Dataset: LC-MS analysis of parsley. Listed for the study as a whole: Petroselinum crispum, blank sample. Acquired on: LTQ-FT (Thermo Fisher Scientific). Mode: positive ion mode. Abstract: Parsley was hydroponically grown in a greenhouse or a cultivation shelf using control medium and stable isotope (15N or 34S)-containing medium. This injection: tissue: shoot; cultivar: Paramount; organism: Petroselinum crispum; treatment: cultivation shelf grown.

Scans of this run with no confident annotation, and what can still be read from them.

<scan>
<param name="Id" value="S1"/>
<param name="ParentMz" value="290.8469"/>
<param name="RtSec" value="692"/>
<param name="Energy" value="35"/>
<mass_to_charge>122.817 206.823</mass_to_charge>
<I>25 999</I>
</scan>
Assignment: Likely inorganic or metal-containing ion. A better scan would help confirm this. Estimated probability 0.78.

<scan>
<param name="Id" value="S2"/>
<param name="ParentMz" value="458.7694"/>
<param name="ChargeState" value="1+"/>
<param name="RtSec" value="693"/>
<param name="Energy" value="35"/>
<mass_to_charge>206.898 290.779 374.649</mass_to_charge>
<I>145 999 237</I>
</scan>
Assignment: Likely inorganic or metal-containing ion. A better scan would help confirm this. Estimated probability 0.78.

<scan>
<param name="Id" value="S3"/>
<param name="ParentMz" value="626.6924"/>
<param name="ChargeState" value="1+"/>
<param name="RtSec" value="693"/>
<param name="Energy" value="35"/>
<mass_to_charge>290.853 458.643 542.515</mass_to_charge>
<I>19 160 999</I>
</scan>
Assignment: Likely inorganic or metal-containing ion. A better scan would help confirm this. Estimated probability 0.78.

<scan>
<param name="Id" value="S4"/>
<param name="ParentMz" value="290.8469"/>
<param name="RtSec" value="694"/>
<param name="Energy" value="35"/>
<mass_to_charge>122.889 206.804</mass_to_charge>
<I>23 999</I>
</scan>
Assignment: Likely inorganic or metal-containing ion. A better scan would help confirm this. Estimated probability 0.78.

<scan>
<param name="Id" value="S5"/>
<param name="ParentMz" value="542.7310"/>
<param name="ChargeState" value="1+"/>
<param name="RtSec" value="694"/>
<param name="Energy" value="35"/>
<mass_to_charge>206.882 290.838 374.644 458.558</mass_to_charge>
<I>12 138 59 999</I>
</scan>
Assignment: Likely inorganic or metal-containing ion. A better scan would help confirm this. Estimated probability 0.78.

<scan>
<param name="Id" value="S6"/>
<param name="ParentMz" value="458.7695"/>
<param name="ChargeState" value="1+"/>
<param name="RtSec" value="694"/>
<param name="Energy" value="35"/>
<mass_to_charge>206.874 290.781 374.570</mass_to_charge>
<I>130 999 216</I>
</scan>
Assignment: Likely inorganic or metal-containing ion. A better scan would help confirm this. Estimated probability 0.78.

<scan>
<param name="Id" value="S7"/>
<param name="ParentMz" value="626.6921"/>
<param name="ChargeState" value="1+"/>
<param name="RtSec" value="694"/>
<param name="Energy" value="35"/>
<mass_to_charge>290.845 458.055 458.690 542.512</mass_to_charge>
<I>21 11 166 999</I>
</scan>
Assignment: Likely inorganic or metal-containing ion. Estimated probability 0.65.

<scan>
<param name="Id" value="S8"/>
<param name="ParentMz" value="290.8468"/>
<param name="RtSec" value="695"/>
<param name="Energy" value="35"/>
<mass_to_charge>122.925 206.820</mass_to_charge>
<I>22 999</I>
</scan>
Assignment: Likely inorganic or metal-containing ion. A better scan would help confirm this. Estimated probability 0.78.

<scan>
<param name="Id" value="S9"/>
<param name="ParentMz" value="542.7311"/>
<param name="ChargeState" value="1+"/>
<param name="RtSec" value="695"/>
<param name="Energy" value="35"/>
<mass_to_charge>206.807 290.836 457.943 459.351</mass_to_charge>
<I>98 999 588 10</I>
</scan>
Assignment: Likely inorganic or metal-containing ion. Estimated probability 0.65.

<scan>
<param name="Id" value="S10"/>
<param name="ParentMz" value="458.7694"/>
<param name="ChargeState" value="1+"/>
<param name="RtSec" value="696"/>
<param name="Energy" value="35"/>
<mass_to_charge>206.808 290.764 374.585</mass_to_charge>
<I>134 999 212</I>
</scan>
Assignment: Likely inorganic or metal-containing ion. A better scan would help confirm this. Estimated probability 0.78.

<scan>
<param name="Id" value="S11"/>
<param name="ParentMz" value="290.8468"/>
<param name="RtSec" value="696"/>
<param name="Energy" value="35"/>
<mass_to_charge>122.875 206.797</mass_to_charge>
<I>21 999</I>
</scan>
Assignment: Likely inorganic or metal-containing ion. A better scan would help confirm this. Estimated probability 0.78.

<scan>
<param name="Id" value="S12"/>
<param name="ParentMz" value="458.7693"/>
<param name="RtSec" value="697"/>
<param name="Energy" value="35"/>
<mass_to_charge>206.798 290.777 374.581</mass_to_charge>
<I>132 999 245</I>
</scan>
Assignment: Likely inorganic or metal-containing ion. A better scan would help confirm this. Estimated probability 0.78.

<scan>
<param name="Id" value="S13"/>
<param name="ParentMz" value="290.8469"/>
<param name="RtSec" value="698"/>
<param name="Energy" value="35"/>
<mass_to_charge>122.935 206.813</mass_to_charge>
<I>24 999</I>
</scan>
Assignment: Likely inorganic or metal-containing ion. A better scan would help confirm this. Estimated probability 0.78.

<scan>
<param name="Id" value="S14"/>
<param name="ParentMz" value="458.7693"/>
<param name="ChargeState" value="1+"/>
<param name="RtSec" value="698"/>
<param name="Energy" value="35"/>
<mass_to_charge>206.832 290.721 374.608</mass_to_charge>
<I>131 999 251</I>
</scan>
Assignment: Likely inorganic or metal-containing ion. A better scan would help confirm this. Estimated probability 0.78.

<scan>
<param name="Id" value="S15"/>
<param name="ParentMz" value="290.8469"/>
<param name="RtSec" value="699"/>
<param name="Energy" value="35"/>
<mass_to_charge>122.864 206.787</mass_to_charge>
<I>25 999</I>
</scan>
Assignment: Likely inorganic or metal-containing ion. A better scan would help confirm this. Estimated probability 0.78.

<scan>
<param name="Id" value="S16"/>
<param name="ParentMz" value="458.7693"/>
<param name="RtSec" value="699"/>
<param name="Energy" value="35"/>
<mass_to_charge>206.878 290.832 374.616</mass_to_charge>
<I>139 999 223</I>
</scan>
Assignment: Likely inorganic or metal-containing ion. A better scan would help confirm this. Estimated probability 0.78.

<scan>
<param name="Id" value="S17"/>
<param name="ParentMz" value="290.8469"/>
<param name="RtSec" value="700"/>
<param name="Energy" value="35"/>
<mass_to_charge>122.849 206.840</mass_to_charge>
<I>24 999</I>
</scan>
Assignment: Likely inorganic or metal-containing ion. A better scan would help confirm this. Estimated probability 0.78.

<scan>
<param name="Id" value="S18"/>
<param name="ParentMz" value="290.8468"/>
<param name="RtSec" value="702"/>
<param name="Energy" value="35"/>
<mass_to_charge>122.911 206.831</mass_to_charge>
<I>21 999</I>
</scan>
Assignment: Likely inorganic or metal-containing ion. A better scan would help confirm this. Estimated probability 0.78.

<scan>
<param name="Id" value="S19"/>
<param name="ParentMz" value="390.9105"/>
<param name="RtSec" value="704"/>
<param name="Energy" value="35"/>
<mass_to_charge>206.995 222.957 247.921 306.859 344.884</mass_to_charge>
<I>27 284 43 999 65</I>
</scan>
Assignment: Likely inorganic or metal-containing ion. Estimated probability 0.65.

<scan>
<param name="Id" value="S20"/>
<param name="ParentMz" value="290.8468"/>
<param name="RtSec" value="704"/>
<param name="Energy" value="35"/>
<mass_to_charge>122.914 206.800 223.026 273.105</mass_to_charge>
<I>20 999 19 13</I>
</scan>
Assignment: Likely inorganic or metal-containing ion. A better scan would help confirm this. Estimated probability 0.78.

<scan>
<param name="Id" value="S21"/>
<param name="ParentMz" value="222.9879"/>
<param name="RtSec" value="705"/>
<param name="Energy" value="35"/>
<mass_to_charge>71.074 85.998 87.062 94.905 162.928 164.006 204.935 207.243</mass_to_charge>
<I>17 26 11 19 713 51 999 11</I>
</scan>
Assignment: Likely inorganic or metal-containing ion. Estimated probability 0.65.

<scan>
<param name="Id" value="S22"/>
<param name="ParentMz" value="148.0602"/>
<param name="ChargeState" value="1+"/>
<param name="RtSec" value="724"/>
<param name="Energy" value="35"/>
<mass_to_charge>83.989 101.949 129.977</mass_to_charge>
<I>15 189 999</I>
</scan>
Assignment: Tentative composition C5H10NO4+. Some main peaks are unassigned, so the spectrum may be mixed.

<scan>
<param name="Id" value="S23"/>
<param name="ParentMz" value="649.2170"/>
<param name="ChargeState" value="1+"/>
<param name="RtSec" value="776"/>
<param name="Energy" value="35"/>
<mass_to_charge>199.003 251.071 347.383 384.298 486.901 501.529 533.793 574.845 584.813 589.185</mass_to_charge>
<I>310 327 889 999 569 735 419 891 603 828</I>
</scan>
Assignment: Tentative composition C24H41O20+. Some main peaks are unassigned, so the spectrum may be mixed.

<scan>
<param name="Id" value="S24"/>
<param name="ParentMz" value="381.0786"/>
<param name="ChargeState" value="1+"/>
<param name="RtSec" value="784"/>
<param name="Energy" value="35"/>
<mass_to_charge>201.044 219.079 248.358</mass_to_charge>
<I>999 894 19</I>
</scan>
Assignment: Likely inorganic or metal-containing ion. A better scan would help confirm this. Estimated probability 0.78.

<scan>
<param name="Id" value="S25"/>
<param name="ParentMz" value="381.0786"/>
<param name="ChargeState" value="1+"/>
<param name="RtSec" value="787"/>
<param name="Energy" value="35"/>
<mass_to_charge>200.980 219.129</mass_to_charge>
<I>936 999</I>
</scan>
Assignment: Likely inorganic or metal-containing ion. A better scan would help confirm this. Estimated probability 0.78.

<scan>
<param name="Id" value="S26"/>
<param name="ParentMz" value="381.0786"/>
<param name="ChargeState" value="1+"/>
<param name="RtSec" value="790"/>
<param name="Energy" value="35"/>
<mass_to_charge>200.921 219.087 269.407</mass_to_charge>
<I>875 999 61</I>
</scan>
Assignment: Likely inorganic or metal-containing ion. A better scan would help confirm this. Estimated probability 0.78.

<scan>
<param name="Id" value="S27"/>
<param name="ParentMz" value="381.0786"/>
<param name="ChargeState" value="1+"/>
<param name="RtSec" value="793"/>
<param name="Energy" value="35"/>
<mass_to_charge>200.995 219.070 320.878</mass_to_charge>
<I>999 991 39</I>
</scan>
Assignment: Likely inorganic or metal-containing ion. A better scan would help confirm this. Estimated probability 0.78.

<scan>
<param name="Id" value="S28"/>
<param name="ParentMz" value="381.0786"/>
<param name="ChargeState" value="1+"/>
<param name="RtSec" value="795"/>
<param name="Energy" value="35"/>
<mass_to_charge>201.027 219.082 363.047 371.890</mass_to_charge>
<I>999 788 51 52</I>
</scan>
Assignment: Likely inorganic or metal-containing ion. A better scan would help confirm this. Estimated probability 0.78.

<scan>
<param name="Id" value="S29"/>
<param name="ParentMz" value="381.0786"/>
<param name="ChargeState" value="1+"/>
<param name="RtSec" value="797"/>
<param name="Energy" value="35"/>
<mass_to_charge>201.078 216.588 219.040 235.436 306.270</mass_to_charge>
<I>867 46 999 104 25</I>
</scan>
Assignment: Likely inorganic or metal-containing ion. A better scan would help confirm this. Estimated probability 0.78.

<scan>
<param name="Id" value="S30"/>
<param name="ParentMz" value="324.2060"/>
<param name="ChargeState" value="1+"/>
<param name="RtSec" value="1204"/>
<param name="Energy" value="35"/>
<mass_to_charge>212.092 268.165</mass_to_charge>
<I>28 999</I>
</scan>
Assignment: Tentative composition C20H26N3O+. A better scan would help confirm this. Some main peaks are unassigned, so the spectrum may be mixed.

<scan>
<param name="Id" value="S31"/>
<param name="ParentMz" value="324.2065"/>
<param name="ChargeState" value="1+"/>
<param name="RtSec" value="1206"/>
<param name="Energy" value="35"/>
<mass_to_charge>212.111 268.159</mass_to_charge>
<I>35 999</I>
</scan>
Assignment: Tentative composition C20H26N3O+. A better scan would help confirm this.

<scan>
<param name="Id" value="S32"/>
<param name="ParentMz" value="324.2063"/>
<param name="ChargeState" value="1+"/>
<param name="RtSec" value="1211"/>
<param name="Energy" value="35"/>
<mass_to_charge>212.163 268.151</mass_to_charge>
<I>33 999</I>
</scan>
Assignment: Tentative composition C20H26N3O+. A better scan would help confirm this. Some main peaks are unassigned, so the spectrum may be mixed.

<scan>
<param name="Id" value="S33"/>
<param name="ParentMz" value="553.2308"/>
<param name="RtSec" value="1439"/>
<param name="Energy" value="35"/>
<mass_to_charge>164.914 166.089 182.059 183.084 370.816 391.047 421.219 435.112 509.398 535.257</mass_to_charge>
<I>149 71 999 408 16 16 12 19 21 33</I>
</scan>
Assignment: Ranked ion formulas (unconfirmed): C31H35F2N2O3S+ (score 0.35, explains 67%). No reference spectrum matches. The spectrum may be mixed.

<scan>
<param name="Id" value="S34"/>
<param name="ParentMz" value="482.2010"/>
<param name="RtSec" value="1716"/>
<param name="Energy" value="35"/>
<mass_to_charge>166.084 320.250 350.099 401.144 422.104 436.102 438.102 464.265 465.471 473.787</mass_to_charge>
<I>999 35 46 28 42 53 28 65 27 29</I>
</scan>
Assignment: Ranked ion formulas (unconfirmed): C23H32NO10+ (score 0.17, explains 37%). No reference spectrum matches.
